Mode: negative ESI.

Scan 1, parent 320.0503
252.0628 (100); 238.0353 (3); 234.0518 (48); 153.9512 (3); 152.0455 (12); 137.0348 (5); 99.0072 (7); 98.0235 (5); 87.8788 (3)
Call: Best ion formula, uncertain: C11H11N3NaO7-. This ion alone may not settle the call. It comes off at 5.6 min.

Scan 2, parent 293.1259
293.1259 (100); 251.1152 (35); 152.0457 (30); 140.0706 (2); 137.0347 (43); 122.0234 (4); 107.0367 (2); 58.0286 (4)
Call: Precursor loses C2H2O to 251.1152. Tentative formulas, best first: C13H17N4O4- 0.08. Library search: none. It comes off at 7.3 min.

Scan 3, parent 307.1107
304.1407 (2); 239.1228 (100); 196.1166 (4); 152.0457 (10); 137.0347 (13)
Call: No confident formula. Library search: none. It comes off at 9.5 min.

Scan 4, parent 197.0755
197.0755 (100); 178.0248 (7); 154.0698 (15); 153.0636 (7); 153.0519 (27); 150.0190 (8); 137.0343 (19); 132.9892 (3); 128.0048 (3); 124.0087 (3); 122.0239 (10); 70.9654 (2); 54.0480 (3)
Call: Precursor loses HNCO to 154.0698. No confident formula. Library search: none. It comes off at 4.0 min.

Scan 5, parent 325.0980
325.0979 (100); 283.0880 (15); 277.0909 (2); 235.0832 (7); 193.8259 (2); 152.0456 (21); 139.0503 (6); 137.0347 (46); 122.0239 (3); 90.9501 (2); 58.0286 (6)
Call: Precursor loses C2H2O to 283.0880. No confident formula. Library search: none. It comes off at 7.5 min.

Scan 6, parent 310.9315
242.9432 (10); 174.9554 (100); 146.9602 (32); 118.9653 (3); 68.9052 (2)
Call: Likely inorganic or metal-containing ion. It comes off at 6.2 min.

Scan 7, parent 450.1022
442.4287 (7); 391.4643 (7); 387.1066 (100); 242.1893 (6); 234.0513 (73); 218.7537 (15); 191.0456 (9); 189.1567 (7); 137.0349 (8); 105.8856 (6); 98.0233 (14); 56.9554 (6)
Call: No confident formula. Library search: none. It comes off at 8.7 min.

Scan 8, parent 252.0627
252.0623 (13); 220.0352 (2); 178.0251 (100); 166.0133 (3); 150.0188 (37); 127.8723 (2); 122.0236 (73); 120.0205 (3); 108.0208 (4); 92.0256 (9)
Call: No confident formula. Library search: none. It comes off at 6.8 min.

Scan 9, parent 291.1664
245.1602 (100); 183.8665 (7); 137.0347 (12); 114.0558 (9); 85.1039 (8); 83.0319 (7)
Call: Precursor loses CH2O2 to 245.1602. No confident formula. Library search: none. It comes off at 9.2 min.

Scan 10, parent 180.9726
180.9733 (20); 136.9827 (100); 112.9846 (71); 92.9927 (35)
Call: Likely inorganic or metal-containing ion. It comes off at 8.9 min.

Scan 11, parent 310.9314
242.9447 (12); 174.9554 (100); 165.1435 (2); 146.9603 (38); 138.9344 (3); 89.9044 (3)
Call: Likely inorganic or metal-containing ion. It comes off at 4.9 min.

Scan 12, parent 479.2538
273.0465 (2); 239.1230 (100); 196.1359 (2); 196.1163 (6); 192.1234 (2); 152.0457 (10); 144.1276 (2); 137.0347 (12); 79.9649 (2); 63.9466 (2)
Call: Possibly a dimer of the ion at 239.1230. No confident formula. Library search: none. It comes off at 9.5 min.

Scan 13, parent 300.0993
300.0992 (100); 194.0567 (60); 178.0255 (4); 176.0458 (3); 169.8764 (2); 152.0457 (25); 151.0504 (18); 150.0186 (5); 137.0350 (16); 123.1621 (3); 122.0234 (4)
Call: Tentative formulas, best first: C15H14N3O4- 0.33. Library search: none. It comes off at 8.0 min.

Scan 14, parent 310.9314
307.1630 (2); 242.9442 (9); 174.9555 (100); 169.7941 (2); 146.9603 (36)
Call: Likely inorganic or metal-containing ion. It comes off at 5.3 min.

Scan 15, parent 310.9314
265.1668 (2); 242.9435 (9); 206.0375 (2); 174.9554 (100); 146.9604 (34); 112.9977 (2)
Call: Likely inorganic or metal-containing ion. It comes off at 9.2 min.

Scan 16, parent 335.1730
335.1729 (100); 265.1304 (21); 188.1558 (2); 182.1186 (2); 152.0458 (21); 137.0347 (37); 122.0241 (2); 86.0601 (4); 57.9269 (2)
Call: No confident formula. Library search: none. It comes off at 10.3 min.

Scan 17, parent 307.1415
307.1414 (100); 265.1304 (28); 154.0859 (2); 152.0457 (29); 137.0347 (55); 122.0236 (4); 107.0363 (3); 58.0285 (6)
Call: Precursor loses C2H2O to 265.1304. Tentative formulas, best first: C14H19N4O4- 0.13. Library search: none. It comes off at 8.5 min.

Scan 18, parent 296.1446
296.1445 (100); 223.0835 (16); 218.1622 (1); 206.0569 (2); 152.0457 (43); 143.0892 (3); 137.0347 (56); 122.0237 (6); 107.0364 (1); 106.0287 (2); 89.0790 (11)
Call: No confident formula. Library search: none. It comes off at 7.4 min.

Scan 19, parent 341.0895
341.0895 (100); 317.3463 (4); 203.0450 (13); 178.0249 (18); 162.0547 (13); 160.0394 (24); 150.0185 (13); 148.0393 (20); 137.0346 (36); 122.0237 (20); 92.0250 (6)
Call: Best ion formula, uncertain: C16H13N4O5-. It comes off at 6.0 min.
Assigned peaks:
  92.0250: C4H2N3-
  122.0237: C6H4NO2-
  137.0346: C6H5N2O2-
  148.0393: C8H6NO2-
  150.0185: C7H4NO3-
  160.0394: C9H6NO2-
  162.0547: C9H8NO2-
  178.0249: C7H4N3O3-
  203.0450: C10H7N2O3-
  341.0895: C16H13N4O5- precursor

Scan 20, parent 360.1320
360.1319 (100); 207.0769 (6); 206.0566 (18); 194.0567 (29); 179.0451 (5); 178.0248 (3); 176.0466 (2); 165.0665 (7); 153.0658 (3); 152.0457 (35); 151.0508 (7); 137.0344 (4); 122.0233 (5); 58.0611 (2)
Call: Tentative formulas, best first: C14H23N3O6P- 0.14. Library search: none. It comes off at 6.0 min.

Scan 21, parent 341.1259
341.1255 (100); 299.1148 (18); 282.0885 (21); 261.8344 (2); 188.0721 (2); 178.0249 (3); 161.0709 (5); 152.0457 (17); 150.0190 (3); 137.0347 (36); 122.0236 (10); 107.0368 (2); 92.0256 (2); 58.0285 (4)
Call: Precursor loses C2H2O to 299.1148. No confident formula. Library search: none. It comes off at 9.0 min.

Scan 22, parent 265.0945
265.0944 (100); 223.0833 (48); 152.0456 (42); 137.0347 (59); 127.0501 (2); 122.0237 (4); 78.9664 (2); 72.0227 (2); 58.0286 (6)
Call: Precursor loses C2H2O to 223.0833. Tentative formulas, best first: C11H13N4O4- 0.19. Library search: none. It comes off at 5.4 min.

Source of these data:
Organism: Homo sapiens
Acquired on: Thermo Q Exactive HF hybrid Orbitrap
Time: infancy
Material: stool
Clinical group: no peanut allergy
Method: reversed phase C18, negative mode, targeted PRM, derivatized SCFA
This injection: treatment: control_infant; chromatography: Reversed phase; Acquity BEH C18 (150 x 2mm, 1.7um)
Dataset: Stool short chain fatty acid (SCFA) levels in peanut allergy
